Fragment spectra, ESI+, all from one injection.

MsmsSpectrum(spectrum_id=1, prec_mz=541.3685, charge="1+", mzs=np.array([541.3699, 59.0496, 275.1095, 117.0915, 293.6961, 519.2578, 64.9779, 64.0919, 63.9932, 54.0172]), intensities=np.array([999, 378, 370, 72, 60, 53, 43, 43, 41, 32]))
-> [M+Na]+ of C28H54O8; a weak lead is CCCCCCCCCCCCCCCCCC(=O)OCCOCCOCCOCCOCC(=O)O or something close to it. A better scan would help confirm this. Retention time: 8.8 min.
Chance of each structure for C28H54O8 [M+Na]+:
  CCCCCCCCCCCCCCCCCC(=O)OCCOCCOCCOCCOCC(=O)O: 0.61
  not listed: 0.39
Peaks:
  541.3699 = precursor
  275.1095 = C10H20NaO7+
  117.0915 = C6H13O2+
  59.0496 = C3H7O+

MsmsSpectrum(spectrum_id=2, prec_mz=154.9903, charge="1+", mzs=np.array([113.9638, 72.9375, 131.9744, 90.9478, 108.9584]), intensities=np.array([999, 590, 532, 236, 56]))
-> Reads as inorganic or metal-containing ion. Retention time: 8.8 min.

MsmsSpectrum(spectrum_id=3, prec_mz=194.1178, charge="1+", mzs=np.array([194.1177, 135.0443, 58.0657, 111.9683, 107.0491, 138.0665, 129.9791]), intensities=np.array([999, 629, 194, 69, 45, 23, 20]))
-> Tentatively (4-carboxyphenyl)methyl-trimethylazanium, C[N+](C)(C)Cc1ccc(C(=O)O)cc1 (C11H16NO2, [M]+). Retention time: 8.6 min.
Chance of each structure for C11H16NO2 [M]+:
  (4-carboxyphenyl)methyl-trimethylazanium, C[N+](C)(C)Cc1ccc(C(=O)O)cc1: 0.58
  (3-carboxyphenyl)methyl-trimethylazanium, C[N+](C)(C)Cc1cccc(C(=O)O)c1: 0.06
  not listed: 0.36
Peaks:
  194.1177 = precursor
  135.0443 = C8H7O2+ loss of C3H9N
  107.0491 = C7H7O+ loss of C4H9NO
  58.0657 = C3H8N+ loss of C8H8O2

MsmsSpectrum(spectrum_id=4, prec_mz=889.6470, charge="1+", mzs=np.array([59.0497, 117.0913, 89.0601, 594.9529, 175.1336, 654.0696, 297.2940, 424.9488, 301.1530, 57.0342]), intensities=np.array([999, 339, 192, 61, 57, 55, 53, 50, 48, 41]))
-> Tentatively CC(O)COC(C)COC(C)COC(C)COC(C)COC(C)COC(C)COC(C)COC(C)COC(C)COC(C)COC(C)COC(C)COC(C)COC(C)CO (C45H92O16, [M+H]+). Retention time: 8.7 min.
Chance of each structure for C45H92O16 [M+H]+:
  CC(O)COC(C)COC(C)COC(C)COC(C)COC(C)COC(C)COC(C)COC(C)COC(C)COC(C)COC(C)COC(C)COC(C)COC(C)CO: 0.64
  not listed: 0.36
Peaks:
  175.1336 = C9H19O3+
  117.0913 = C6H13O2+
  89.0601 = C4H9O2+
  59.0497 = C3H7O+
  57.0342 = C3H5O+

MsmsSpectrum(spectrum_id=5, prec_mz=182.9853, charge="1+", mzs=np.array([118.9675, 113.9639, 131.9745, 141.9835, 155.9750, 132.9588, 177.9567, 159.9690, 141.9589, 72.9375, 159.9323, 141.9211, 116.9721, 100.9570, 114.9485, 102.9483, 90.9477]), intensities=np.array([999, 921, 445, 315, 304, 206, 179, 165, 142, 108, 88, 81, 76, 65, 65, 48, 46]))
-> Reads as inorganic or metal-containing ion. Retention time: 8.6 min.

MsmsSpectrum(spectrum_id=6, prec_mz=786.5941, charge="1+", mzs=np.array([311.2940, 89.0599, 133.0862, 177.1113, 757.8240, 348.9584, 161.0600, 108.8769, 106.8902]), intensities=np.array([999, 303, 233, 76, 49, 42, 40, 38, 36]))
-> [M+NH4]+ of C40H80O13; a weak lead is CCCCCCCCCCCCCCCCCC(=O)OCCOCCOCCOCCOCCOCCOCCOCCOCCOCCOCCO or something close to it. Likely class: Fatty Acyls. Retention time: 8.8 min.
Chance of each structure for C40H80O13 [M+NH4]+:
  CCCCCCCCCCCCCCCCCC(=O)OCCOCCOCCOCCOCCOCCOCCOCCOCCOCCOCCO: 0.66
  not listed: 0.34
Peaks:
  311.2940 = C20H39O2+
  161.0600 = C10H9O2+
  133.0862 = C6H13O3+
  89.0599 = C4H9O2+

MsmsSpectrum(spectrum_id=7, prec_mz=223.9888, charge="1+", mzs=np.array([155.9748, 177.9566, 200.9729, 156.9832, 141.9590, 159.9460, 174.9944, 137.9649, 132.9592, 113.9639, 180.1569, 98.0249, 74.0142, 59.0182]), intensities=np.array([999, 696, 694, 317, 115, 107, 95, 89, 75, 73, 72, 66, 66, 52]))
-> Reads as inorganic or metal-containing ion. Retention time: 8.7 min.

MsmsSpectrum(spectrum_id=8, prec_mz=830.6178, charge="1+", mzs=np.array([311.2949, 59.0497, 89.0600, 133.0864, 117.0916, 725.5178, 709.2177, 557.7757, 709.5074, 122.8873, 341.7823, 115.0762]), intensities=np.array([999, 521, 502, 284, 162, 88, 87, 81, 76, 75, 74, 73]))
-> [M+NH4]+ of C42H84O14; a weak lead is CCCCCCCCCCCCCCCCCC(=O)OCCOCCOCCOCCOCCOCCOCCOCCOCCOCCOCCOCCO or something close to it. Likely class: Fatty Acyls. A better scan would help confirm this. Retention time: 8.7 min.
Chance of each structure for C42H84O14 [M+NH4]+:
  CCCCCCCCCCCCCCCCCC(=O)OCCOCCOCCOCCOCCOCCOCCOCCOCCOCCOCCOCCO: 0.67
  not listed: 0.33
Peaks:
  311.2949 = C20H39O2+
  133.0864 = C6H13O3+
  117.0916 = C6H13O2+
  115.0762 = C6H11O2+
  89.0600 = C4H9O2+
  59.0497 = C3H7O+

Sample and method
Mass spectrometer: Q Exactive
Sample: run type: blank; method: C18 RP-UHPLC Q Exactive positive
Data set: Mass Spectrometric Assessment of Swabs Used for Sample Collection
